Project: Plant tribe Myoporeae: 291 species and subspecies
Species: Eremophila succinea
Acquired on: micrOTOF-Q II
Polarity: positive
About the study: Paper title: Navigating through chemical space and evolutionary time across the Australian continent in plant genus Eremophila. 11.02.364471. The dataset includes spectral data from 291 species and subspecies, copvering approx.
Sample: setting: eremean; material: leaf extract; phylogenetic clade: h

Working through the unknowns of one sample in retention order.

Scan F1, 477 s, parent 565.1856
strong (>30%): 177.0549 [C10H9O3+] 257.0812 [C15H13O4+]
medium (5-30%): 71.0492 [C4H7O+] 85.0286 [C4H5O2+] 129.0549 [C6H9O3+] 147.0683 178.0561 258.0847 323.0886 [C19H15O5+] 339.1109 [C16H19O8+]
What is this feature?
Ion formula probably C27H33O13+. This scan alone may not settle the call.

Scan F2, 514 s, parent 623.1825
strong (>30%): 315.0872 [C17H15O6+] 477.1384
medium (5-30%): 129.0558 [C6H9O3+] 316.0886 478.1382
weak (<5%): 85.0271 [C4H5O2+] 147.0444 177.0548 315.2086 479.1497
Best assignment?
Ion formula probably C32H31O13+.

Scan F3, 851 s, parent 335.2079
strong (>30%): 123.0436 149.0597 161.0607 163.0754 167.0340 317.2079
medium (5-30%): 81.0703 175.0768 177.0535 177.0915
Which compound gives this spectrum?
Likely calcium adduct ion: CaC15H35O5+.

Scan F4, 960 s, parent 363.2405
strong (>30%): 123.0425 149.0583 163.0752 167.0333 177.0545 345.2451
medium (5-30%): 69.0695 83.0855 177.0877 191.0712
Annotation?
Likely calcium adduct ion: CaC17H39O5+.

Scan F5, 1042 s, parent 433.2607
strong (>30%): 147.0442 [C9H7O2+] 269.2256 [C20H29+ loss of C5H8O6]
medium (5-30%): 81.0698 [C6H9+] 95.0849 [C7H11+] 109.1034 123.1175 [C9H15+] 145.0987 159.1158 [C12H15+] 215.1763 227.1821
Annotation?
Ion formula probably C25H37O6+.
Candidates for C25H36O6 [M+H]+, with the chance of each: Oleandrigenin, CC(=O)OC1CC2(O)C3CCC4CC(O)CCC4(C)C3CCC2(C)C1C1=CC(=O)OC1, p=0.19; none of these, p=0.81

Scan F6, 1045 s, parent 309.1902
strong (>30%): 123.0442 [C7H7O2+ loss of C7H22O5] 149.0600 [C9H9O2+ loss of C5H20O5] 161.0599 [C10H9O2+ loss of C4H20O5] 175.0755 291.1941
medium (5-30%): 69.0695 [C5H9+] 137.0590 [C8H9O2+ loss of C6H20O5] 163.0744 [C10H11O2+ loss of C4H18O5] 165.0547 [C9H9O3+ loss of C5H20O4] 292.1977
Best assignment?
Ion formula probably C14H29O7+. This spectrum alone may not be enough to confirm it.

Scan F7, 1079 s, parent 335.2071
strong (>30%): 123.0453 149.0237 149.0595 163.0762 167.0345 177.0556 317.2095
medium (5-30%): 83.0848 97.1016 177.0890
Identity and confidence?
Likely calcium adduct ion: CaC15H35O5+.

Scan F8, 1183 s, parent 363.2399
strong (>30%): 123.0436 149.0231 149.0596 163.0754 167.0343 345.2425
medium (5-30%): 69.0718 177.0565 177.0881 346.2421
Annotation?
Likely calcium adduct ion: CaC17H39O5+.

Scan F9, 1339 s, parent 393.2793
strong (>30%): 376.2578 [C21H34N3O3+ loss of NH3] 377.2555 [C20H33N4O3+ loss of CH4]
medium (5-30%): 378.2619
weak (<5%): 358.2474
What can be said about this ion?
Ion formula probably C21H37N4O3+.
Candidates for C21H33N3O3 [M+NH4]+, with the chance of each: CC(C)(C)C(=O)Nc1cc(NC(=O)C(C)(C)C)cc(NC(=O)C(C)(C)C)c1, p=0.28; none of these, p=0.72
